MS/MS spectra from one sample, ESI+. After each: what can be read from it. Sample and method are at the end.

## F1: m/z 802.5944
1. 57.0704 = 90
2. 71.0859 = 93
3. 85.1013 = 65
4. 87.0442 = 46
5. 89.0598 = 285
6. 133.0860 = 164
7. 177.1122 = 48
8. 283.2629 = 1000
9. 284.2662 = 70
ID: Small ions: 89.0598 C4H9O2+, 71.0859 C5H11+, 57.0704 C4H9+. Often a marker: 89.0598 (polyethylene glycol unit); isomers are possible. No confident formula. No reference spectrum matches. Eluted at 344 s.

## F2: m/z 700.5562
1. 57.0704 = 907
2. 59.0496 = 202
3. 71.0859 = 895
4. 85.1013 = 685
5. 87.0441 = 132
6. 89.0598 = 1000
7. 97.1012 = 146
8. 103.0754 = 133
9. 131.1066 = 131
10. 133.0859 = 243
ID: Ion C36H78NO11+, likely [M+NH4]+ of C36H74O11; structure open. Likely class: Organooxygen compounds. Eluted at 344 s.
Chance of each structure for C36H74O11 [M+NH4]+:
  CCCCCCCCCCCCOCC(C)OCC(C)OCC(C)OCC(C)OCCOCCOCCOCCOCCOCCO: 0.30
  not listed: 0.70

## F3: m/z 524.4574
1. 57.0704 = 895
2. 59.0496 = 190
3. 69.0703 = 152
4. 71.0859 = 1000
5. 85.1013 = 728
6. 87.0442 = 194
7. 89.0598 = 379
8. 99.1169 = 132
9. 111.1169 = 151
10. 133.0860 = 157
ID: Small ions: 85.1013 C6H13+, 71.0859 C5H11+, 57.0704 C4H9+. No confident formula. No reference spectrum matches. Eluted at 344 s.

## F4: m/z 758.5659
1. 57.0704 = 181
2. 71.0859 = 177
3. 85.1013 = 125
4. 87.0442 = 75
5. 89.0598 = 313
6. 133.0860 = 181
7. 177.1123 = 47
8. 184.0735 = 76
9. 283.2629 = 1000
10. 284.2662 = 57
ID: [M+NH4]+ of C38H76O13; a weak lead is CCCCCCCCCCCCCCCC(=O)OCCOCCOCCOCCOCCOCCOCCOCCOCCOCCOCCO or something close to it. Eluted at 346 s.
Chance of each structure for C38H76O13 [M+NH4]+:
  CCCCCCCCCCCCCCCC(=O)OCCOCCOCCOCCOCCOCCOCCOCCOCCOCCOCCO: 0.68
  not listed: 0.32

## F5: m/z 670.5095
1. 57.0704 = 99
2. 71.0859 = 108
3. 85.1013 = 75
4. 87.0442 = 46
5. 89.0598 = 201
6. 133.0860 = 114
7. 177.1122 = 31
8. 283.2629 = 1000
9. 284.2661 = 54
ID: [M+NH4]+ of C34H68O11; probably CCCCCCCCCCCCCCCC(=O)OCCOCCOCCOCCOCCOCCOCCOCCOCCO or a near isomer. Likely class: Fatty Acyls. Eluted at 346 s.
Chance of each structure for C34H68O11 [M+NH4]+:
  CCCCCCCCCCCCCCCC(=O)OCCOCCOCCOCCOCCOCCOCCOCCOCCO: 0.74
  not listed: 0.26

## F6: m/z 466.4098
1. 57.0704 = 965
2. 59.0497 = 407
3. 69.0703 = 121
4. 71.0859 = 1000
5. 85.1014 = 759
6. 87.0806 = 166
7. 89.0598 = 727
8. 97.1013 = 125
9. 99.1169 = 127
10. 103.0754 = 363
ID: [M+NH4]+ of C25H52O6; a weak lead is CCCCCCCCCCCCCCCOCCOCCOCCOCCOCCO or something close to it. Likely class: Organooxygen compounds. Eluted at 347 s.
Chance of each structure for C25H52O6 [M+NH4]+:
  CCCCCCCCCCCCCCCOCCOCCOCCOCCOCCO: 0.13
  CCCCCCCCCCCCCOCC(C)OCC(C)OCCOCCOCCO: 0.05
  not listed: 0.82

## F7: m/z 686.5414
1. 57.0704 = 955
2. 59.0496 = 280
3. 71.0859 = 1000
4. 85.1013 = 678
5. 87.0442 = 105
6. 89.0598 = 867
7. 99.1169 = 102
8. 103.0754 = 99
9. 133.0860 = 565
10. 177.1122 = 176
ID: [M+NH4]+ of C35H72O11; a weak lead is CCCCCCCCCCCCCCCOCCOCCOCCOCCOCCOCCOCCOCCOCCOCCO or something close to it. Likely class: Organooxygen compounds. Eluted at 347 s.
Chance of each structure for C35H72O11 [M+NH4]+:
  CCCCCCCCCCCCCCCOCCOCCOCCOCCOCCOCCOCCOCCOCCOCCO: 0.40
  not listed: 0.60

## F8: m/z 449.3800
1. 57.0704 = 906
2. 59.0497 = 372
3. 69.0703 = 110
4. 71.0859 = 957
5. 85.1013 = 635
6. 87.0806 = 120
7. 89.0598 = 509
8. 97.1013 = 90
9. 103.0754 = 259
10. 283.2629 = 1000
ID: Small ions: 85.1013 C6H13+, 71.0859 C5H11+, 57.0704 C4H9+. No confident formula. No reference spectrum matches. Eluted at 347 s.

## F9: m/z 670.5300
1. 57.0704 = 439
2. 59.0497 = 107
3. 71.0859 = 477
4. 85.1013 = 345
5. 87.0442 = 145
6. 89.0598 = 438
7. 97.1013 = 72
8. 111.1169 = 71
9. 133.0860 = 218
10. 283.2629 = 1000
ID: Small ions: 89.0598 C4H9O2+, 71.0859 C5H11+, 57.0704 C4H9+. Often a marker: 89.0598 (polyethylene glycol unit); isomers are possible. No confident formula. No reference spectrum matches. Eluted at 348 s.

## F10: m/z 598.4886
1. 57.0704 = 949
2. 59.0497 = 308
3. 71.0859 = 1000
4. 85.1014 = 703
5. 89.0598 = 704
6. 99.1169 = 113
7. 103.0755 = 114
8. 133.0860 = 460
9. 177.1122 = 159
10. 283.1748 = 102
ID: [M+NH4]+ of C31H64O9; a weak lead is CCCCCCCCCCCCCCCOCCOCCOCCOCCOCCOCCOCCOCCO or something close to it. Likely class: Organooxygen compounds. Eluted at 348 s.
Chance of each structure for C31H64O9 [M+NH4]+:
  CCCCCCCCCCCCCCCOCCOCCOCCOCCOCCOCCOCCOCCO: 0.62
  not listed: 0.38

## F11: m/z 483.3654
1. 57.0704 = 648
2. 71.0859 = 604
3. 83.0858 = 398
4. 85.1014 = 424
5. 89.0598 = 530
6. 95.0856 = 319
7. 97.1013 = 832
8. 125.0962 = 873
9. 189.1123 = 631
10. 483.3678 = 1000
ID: Tentative composition C28H51O6+. Possibly formed in the source. Eluted at 348 s.

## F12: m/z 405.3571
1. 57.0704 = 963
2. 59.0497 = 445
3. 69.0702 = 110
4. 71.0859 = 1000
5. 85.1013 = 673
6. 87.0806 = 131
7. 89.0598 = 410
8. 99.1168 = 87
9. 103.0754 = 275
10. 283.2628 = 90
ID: Ion C23H49O5+, likely [M+H]+ of C23H48O5; structure open. Eluted at 348 s.

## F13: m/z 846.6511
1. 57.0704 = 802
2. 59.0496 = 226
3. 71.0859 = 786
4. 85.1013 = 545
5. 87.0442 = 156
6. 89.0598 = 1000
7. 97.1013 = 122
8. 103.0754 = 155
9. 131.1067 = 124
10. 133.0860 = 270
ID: Ion C43H92NO14+, likely [M+NH4]+ of C43H88O14; structure open. Likely class: Organooxygen compounds. Eluted at 348 s.

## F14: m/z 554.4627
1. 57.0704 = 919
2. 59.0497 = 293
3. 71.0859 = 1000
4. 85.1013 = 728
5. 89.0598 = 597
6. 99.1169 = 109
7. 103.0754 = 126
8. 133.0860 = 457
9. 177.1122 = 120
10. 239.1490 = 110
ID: [M+NH4]+ of C29H60O8; a weak lead is CCCCCCCCCCCCCCCOCCOCCOCCOCCOCCOCCOCCO or something close to it. Likely class: Organooxygen compounds. Eluted at 349 s.
Chance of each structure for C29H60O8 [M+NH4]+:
  CCCCCCCCCCCCCCCOCCOCCOCCOCCOCCOCCOCCO: 0.61
  not listed: 0.39

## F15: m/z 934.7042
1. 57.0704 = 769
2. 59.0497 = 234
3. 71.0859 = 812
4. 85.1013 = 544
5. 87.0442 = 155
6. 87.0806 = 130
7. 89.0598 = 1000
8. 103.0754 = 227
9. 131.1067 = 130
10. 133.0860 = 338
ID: Ion C47H100NO16+, likely [M+NH4]+ of C47H96O16; structure open. Likely class: Organooxygen compounds. Eluted at 349 s.

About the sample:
Organism: Homo sapiens
MS platform: Q Exactive
Sample metadata: clinical group: healthy; extract: ethanol-water (9:1); method: C18 positive ESI, Q Exactive; material: anal region
Project: Amerindians UrbanizationGradient
Keywords: feces, urine, skin, urban
MassIVE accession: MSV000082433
